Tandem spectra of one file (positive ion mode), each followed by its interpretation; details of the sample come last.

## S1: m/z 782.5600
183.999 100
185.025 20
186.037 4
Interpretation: Ion formula probably C44H79NO8P+. The selected precursor is its M+2 isotope peak. Observed at 973 s.

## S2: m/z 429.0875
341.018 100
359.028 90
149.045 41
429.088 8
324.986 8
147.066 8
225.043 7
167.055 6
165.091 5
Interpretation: Likely siloxane background ion. Observed at 985 s.

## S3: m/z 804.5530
184.048 100
744.511 17 C44H73O7P+•
745.520 8
Interpretation: Ion formula probably C46H79NO8P+. Class: Glycerophospholipids. This scan alone may not settle the call. Observed at 1003 s.

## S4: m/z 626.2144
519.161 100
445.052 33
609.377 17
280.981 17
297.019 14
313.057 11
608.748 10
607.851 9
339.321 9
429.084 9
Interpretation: Likely siloxane background ion. This scan alone may not settle the call. Observed at 962 s.

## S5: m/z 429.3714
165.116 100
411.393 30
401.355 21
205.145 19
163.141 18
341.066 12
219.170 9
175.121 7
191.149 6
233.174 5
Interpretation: Ion formula probably C29H49O2+. This scan alone may not settle the call. Some main peaks are unassigned, so the spectrum may be mixed. Observed at 961 s.

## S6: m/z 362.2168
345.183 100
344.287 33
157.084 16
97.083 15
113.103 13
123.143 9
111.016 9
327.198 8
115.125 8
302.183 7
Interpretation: Composition C17H32NO7+; not identified further. This scan alone may not settle the call. Observed at 1005 s.

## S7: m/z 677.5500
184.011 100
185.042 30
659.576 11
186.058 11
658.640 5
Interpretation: Ion formula probably C37H76N2O6P+. The selected precursor is its M+2 isotope peak. Observed at 958 s.

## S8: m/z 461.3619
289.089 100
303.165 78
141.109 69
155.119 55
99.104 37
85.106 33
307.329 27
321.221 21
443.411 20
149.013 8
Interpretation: Ion formula probably C29H49O4+. This scan alone may not settle the call. Some main peaks are unassigned, so the spectrum may be mixed. Observed at 1000 s.

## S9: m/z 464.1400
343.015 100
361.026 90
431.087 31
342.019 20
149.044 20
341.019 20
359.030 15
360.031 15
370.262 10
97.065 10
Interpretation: Fragments with one fitting formula: 97.065 C6H9O+. Observed at 986 s.

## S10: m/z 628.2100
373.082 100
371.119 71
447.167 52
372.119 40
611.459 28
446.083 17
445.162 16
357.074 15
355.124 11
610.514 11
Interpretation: Likely siloxane background ion. This scan alone may not settle the call. Observed at 983 s.

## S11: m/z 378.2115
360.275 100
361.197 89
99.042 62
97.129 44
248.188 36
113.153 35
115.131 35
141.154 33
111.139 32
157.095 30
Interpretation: Ion formula probably C17H32NO8+. This scan alone may not settle the call. Observed at 977 s.

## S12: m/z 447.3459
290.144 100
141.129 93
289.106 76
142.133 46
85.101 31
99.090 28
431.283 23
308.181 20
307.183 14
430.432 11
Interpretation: Ion formula probably C28H47O4+. Some main peaks are unassigned, so the spectrum may be mixed. Observed at 965 s.

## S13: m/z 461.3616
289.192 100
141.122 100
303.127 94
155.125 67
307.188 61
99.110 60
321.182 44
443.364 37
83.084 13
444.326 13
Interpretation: Composition C29H49O4+; not identified further. This scan alone may not settle the call. Some main peaks are unassigned, so the spectrum may be mixed. Observed at 978 s.

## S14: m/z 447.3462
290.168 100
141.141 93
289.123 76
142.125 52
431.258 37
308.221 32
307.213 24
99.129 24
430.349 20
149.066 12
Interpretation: Ion formula probably C28H47O4+. Some main peaks are unassigned, so the spectrum may be mixed. Observed at 1003 s.

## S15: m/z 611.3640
499.240 100 C32H36O3P+
555.302 23 C36H44O3P+ (C4H8 lost)
443.177 13 C28H28O3P+
Interpretation: Ion formula probably C40H52O3P+. Class: Benzene and substituted derivatives. Observed at 998 s.
Structure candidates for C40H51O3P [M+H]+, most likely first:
- CC(C)(C)c1ccc(OP(Oc2ccc(-c3ccccc3)cc2)Oc2ccc(C(C)(C)C)cc2C(C)(C)C)c(C(C)(C)C)c1 (in silico) 0.10
- something else 0.90

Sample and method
Acquired on: LTQ Velos ETD
Method: LC-MS/MS lipidomics positive mode
Run type: pooled QC
Dataset: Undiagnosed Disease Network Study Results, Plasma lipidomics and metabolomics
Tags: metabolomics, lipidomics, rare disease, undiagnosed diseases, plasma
